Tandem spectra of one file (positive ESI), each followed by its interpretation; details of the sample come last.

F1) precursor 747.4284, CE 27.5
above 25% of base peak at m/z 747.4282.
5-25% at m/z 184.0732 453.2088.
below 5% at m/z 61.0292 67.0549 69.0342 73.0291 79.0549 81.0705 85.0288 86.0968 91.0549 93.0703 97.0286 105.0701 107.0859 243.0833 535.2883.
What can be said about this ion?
Small ions: 107.0859 C8H11+, 105.0701 C8H9+, 97.0286 C5H5O2+, 93.0703 C7H9+, 86.0968 C5H12N+, 85.0288 C4H5O2+.

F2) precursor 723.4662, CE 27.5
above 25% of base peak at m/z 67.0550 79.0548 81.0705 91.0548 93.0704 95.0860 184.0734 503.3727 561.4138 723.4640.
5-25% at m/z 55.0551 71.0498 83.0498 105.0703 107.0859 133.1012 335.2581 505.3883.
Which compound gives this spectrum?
Mass differences fit C6H10O5 to 561.4138. Small ions: 133.1012 C10H13+, 107.0859 C8H11+, 105.0703 C8H9+, 95.0860 C7H11+, 93.0704 C7H9+, 91.0548 C7H7+. Possible markers: 91.0548 (benzyl or tropylium).

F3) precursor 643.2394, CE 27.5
above 25% of base peak at m/z 441.1925 [C26H25N4O3+] 467.1710 555.2236 [C31H31N4O6+ (loss of C3H4O3)] 583.2186 [C32H31N4O7+ (loss of C2H4O2)] 643.2386 [C34H35N4O9+ (precursor)].
5-25% at m/z 411.1450 425.1624 [C27H23NO4+•] 426.1685 439.1357 453.1528 [C23H23N3O7+•] 468.1784 469.1884 481.1457 496.1705 [C25H26N3O8+] 584.2211 615.2446 [C33H35N4O8+ (loss of CO)].
below 5% at m/z 440.1925 454.1598 [C23H24N3O7+].
What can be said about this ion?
C34H35N4O9+; most likely C34H34N4O9 as [M+H]+. No structure assigned. (p = 0.80).

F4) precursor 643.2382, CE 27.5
above 25% of base peak at m/z 167.0703 [C9H11O3+] 181.0495 [C9H9O4+] 385.1281 [C21H21O7+] 643.2391 [C33H39O13+ (precursor)].
5-25% at m/z 115.0544 [C9H7+] 117.0702 [C9H9+] 123.0441 [C7H7O2+] 145.0647 [C10H9O+] 173.0598 [C11H9O2+] 177.0548 [C10H9O3+] 233.0804 [C13H13O4+] 235.0965 [C13H15O4+] 357.1331 [C20H21O6+] 387.1436 [C21H23O7+] 417.1541 [C22H25O8+].
below 5% at m/z 103.0547 [C8H7+] 107.0496 [C7H7O+] 205.0860 [C12H13O3+].
What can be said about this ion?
C33H39O13+; most likely C33H38O13 as [M+H]+. No structure assigned. Likely class: Furanoid lignans. (p = 0.74).

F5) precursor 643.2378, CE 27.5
above 25% of base peak at m/z 167.0702 [C9H11O3+] 181.0493 [C9H9O4+] 385.1277 [C21H21O7+] 643.2385 [C33H39O13+ (precursor)].
5-25% at m/z 115.0545 [C9H7+] 117.0700 [C9H9+] 123.0440 [C7H7O2+] 145.0649 [C10H9O+] 147.0441 [C9H7O2+] 153.0178 [C7H5O4+] 173.0596 [C11H9O2+] 205.0856 [C12H13O3+] 235.0967 [C13H15O4+] 287.0545 [C15H11O6+] 357.1330 [C20H21O6+] 377.0166 387.1436 [C21H23O7+] 417.1544 [C22H25O8+].
What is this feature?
C33H39O13+; most likely C33H38O13 as [M+H]+. No structure assigned. Likely class: Furanoid lignans. (p = 0.73).

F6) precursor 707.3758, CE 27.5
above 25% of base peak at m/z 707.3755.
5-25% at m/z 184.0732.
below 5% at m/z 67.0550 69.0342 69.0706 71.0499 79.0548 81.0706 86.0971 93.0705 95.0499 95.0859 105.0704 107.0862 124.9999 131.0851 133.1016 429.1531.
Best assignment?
Small ions: 133.1016 C10H13+, 131.0851 C10H11+, 105.0704 C8H9+, 95.0859 C7H11+, 79.0548 C6H7+.

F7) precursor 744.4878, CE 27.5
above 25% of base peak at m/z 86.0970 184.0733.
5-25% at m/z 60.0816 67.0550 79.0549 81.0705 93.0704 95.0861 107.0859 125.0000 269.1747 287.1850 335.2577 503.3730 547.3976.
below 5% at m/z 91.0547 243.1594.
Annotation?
Small ions: 107.0859 C8H11+, 95.0861 C7H11+, 93.0704 C7H9+.

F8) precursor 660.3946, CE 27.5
above 25% of base peak at m/z 81.0705 [C6H9+] 269.1743 [C15H25O4+] 463.3051 [C27H43O6+].
5-25% at m/z 67.0550 [C5H7+] 69.0706 [C5H9+] 79.0548 [C6H7+] 83.0861 [C6H11+] 91.0547 [C7H7+] 93.0703 [C7H9+] 95.0859 [C7H11+] 105.0702 [C8H9+] 107.0859 [C8H11+] 117.0699 [C9H9+] 121.1014 [C9H13+] 133.1011 [C10H13+] 149.1325 [C11H17+] 195.1379 [C12H19O2+] 445.2954.
Best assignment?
C33H58NO12+; most likely C33H54O12 as [M+NH4]+. No structure assigned. (p = 0.81).

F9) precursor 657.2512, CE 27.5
above 25% of base peak at m/z 205.0469 [C9H10NaO4+] 657.2505 [C32H42NaO13+ (precursor)].
5-25% at m/z 218.0548 [C10H11NaO4+•] 232.0701 [C11H13NaO4+•] 234.0861 [C11H15NaO4+•] 247.0939 [C12H16NaO4+] 415.1362 [C20H24NaO8+] 429.1515 [C21H26NaO8+].
below 5% at m/z 153.0180 [C7H5O4+] 219.0618 [C10H12NaO4+] 249.0721.
Annotation?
C32H42NaO13+; most likely C32H42O13 as [M+Na]+. No structure assigned. (p = 0.84).
Structure candidates for C32H42O13 [M+Na]+, most likely first: 13% COc1cc(C(O)C(CO)Oc2c(OC)cc(C(O)C(CO)Oc3c(OC)cc(CCCO)cc3OC)cc2OC)ccc1O (in silico) | 87% something else

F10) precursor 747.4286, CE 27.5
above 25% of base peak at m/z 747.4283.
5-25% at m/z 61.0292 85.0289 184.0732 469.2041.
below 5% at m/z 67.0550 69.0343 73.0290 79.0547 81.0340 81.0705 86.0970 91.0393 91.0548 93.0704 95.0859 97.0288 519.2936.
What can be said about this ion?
Small ions: 97.0288 C5H5O2+, 95.0859 C7H11+, 93.0704 C7H9+, 91.0548 C7H7+, 91.0393 C3H7O3+, 85.0289 C4H5O2+, 81.0340 C5H5O+, 79.0547 C6H7+. Possible markers: 91.0548 (benzyl or tropylium).

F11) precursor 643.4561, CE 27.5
above 25% of base peak at m/z 67.0550 [C5H7+] 79.0549 [C6H7+] 81.0705 [C6H9+] 91.0547 [C7H7+] 93.0703 [C7H9+] 95.0496 [C6H7O+] 95.0860 [C7H11+] 109.0651 [C7H9O+] 113.0601 [C6H9O2+] 135.0804 [C9H11O+] 273.1848 [C18H25O2+] 291.1951 [C18H27O3+] 335.2579 [C21H35O3+].
5-25% at m/z 57.0343 [C3H5O+] 105.0702 [C8H9+] 107.0858 [C8H11+] 131.0855 [C10H11+] 625.4457 [C39H61O6+ (loss of H2O)].
Identity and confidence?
Best ion formula, uncertain: C39H63O7+. (p = 0.89).

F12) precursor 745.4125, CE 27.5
above 25% of base peak at m/z 745.4125 [C39H62NaO12+ (precursor)].
5-25% at m/z 249.1097 [C12H18NaO4+] 467.1885 [C21H32NaO10+] 519.2927 [C27H44NaO8+].
below 5% at m/z 61.0292 [C2H5O2+] 67.0550 [C5H7+] 69.0343 [C4H5O+] 73.0292 [C3H5O2+] 79.0549 [C6H7+] 81.0705 [C6H9+] 85.0290 [C4H5O2+] 93.0704 [C7H9+] 95.0860 [C7H11+] 97.0288 [C5H5O2+] 107.0858 [C8H11+] 135.1168 [C10H15+] 145.1011 [C11H13+] 163.1118 [C11H15O+].
Best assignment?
Best ion formula, uncertain: C39H62NaO12+. (p = 0.59).

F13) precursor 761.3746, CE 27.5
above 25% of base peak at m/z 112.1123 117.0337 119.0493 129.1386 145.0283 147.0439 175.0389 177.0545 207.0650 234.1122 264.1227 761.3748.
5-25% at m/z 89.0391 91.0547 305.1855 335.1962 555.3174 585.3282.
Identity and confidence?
Small ions: 129.1386 C7H17N2+, 112.1123 C7H14N+, 91.0547 C7H7+, 89.0391 C7H5+. Possible markers: 91.0547 (benzyl or tropylium).

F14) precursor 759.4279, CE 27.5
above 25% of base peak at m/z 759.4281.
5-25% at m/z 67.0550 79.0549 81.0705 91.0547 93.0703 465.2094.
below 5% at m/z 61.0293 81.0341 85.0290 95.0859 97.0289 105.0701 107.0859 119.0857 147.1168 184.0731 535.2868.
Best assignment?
Small ions: 147.1168 C11H15+, 119.0857 C9H11+, 107.0859 C8H11+, 105.0701 C8H9+, 97.0289 C5H5O2+, 95.0859 C7H11+, 93.0703 C7H9+, 91.0547 C7H7+. Possible markers: 91.0547 (benzyl or tropylium).

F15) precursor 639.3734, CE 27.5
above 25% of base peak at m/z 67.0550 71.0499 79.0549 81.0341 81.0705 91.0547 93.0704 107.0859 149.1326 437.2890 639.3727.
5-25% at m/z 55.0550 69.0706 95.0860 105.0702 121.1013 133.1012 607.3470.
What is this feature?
Mass differences fit CH4O to 607.3470. Small ions: 149.1326 C11H17+, 133.1012 C10H13+, 121.1013 C9H13+, 107.0859 C8H11+, 105.0702 C8H9+, 95.0860 C7H11+, 93.0704 C7H9+, 91.0547 C7H7+. Possible markers: 91.0547 (benzyl or tropylium).

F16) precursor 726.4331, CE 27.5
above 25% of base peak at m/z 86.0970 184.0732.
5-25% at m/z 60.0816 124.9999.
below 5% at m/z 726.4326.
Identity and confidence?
Candidate ion formulas, none certain: C38H65NO10P+ 0.70; C43H61NNaO7+ 0.15. Top candidate: [M+H]+ of C38H64NO10P. Assuming C38H65NO10P+: assigned ions: 184.0732 C5H15NO4P+, 124.9999 C2H6O4P+, 86.0970 C5H12N+, 60.0816 C3H10N+.

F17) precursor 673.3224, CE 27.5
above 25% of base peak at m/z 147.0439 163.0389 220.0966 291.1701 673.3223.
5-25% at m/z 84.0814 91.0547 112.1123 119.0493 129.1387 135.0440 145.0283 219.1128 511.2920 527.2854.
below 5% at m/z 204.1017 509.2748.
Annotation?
Small ions: 129.1387 C7H17N2+, 112.1123 C7H14N+, 91.0547 C7H7+. Candidate ion formulas, none certain: C37H45N4O8+ 0.11.

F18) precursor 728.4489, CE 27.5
above 25% of base peak at m/z 86.0969 [C5H12N+] 184.0732 [C5H15NO4P+].
5-25% at m/z 60.0816 [C3H10N+] 124.9999 [C2H6O4P+] 728.4478 [C38H67NO10P+ (precursor)].
Best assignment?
Tentatively the lipid PS 32:4 (C38H66NO10P, [M+H]+). (p = 0.67).

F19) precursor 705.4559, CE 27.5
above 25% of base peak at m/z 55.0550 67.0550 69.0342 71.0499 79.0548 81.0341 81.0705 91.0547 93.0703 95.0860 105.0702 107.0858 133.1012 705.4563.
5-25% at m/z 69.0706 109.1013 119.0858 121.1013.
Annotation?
Small ions: 133.1012 C10H13+, 121.1013 C9H13+, 119.0858 C9H11+, 109.1013 C8H13+, 107.0858 C8H11+, 105.0702 C8H9+, 95.0860 C7H11+, 93.0703 C7H9+, 91.0547 C7H7+. Possible markers: 91.0547 (benzyl or tropylium).

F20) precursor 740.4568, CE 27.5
above 25% of base peak at m/z 67.0550 [C5H7+] 79.0548 [C6H7+] 81.0705 [C6H9+] 93.0704 [C7H9+] 95.0860 [C7H11+] 107.0858 [C8H11+] 135.1168 [C10H15+] 145.1011 [C11H13+] 163.1117 [C11H15O+] 227.1276 [C12H19O4+] 283.1536 [C15H23O5+] 335.2576 [C21H35O3+] 543.3677 [C33H51O6+].
5-25% at m/z 55.0550 [C4H7+] 69.0706 [C5H9+] 91.0547 [C7H7+] 119.0857 [C9H11+] 121.1014 [C9H13+].
Best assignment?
Best ion formula, uncertain: C39H66NO12+. (p = 0.64).

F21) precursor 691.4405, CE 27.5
above 25% of base peak at m/z 55.0550 [C4H7+] 67.0549 [C5H7+] 69.0342 [C4H5O+] 79.0548 [C6H7+] 81.0341 [C5H5O+] 81.0705 [C6H9+] 91.0547 [C7H7+] 93.0703 [C7H9+] 95.0859 [C7H11+] 105.0702 [C8H9+] 107.0858 [C8H11+] 121.1012 [C9H13+] 173.0443 [C7H9O5+] 503.3728 [C31H51O5+] 691.4307.
5-25% at m/z 119.0856 [C9H11+] 133.1011 [C10H13+] 159.1166 [C12H15+].
Identity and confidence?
Best ion formula, uncertain: C39H63O10+. (p = 0.56).

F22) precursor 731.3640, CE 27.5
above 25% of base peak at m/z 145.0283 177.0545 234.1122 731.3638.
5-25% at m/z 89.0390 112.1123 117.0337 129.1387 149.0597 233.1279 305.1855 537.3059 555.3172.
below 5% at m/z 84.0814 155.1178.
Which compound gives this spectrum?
Small ions: 129.1387 C7H17N2+, 112.1123 C7H14N+, 89.0390 C7H5+. Candidate ion formulas, none certain: C40H51N4O9+ 0.11.

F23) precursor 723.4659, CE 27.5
above 25% of base peak at m/z 67.0550 [C5H7+] 71.0499 [C4H7O+] 79.0549 [C6H7+] 81.0705 [C6H9+] 91.0547 [C7H7+] 93.0703 [C7H9+] 95.0859 [C7H11+] 105.0702 [C8H9+] 505.3885 [C31H53O5+] 723.4647 [C40H67O11+ (precursor)].
5-25% at m/z 55.0551 [C4H7+] 69.0706 [C5H9+] 81.0341 [C5H5O+] 83.0498 [C5H7O+] 107.0858 [C8H11+] 109.1015 [C8H13+] 133.1014 [C10H13+] 503.3729 [C31H51O5+].
What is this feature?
Best ion formula, uncertain: C40H67O11+. (p = 0.56).

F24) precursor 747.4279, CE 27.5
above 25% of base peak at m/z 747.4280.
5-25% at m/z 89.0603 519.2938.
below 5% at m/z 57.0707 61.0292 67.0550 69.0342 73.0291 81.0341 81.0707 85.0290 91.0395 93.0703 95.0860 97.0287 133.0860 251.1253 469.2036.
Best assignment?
Small ions: 133.0860 C6H13O3+, 97.0287 C5H5O2+, 95.0860 C7H11+, 93.0703 C7H9+, 91.0395 C3H7O3+. Possible markers: 133.0860 (polyethylene glycol unit).

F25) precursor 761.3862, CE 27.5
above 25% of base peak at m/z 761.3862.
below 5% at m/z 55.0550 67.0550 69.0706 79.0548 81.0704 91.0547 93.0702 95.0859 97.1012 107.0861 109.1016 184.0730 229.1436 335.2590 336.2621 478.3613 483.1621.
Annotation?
Small ions: 109.1016 C8H13+, 107.0861 C8H11+, 97.1012 C7H13+, 95.0859 C7H11+, 93.0702 C7H9+, 91.0547 C7H7+, 81.0704 C6H9+. Possible markers: 91.0547 (benzyl or tropylium).
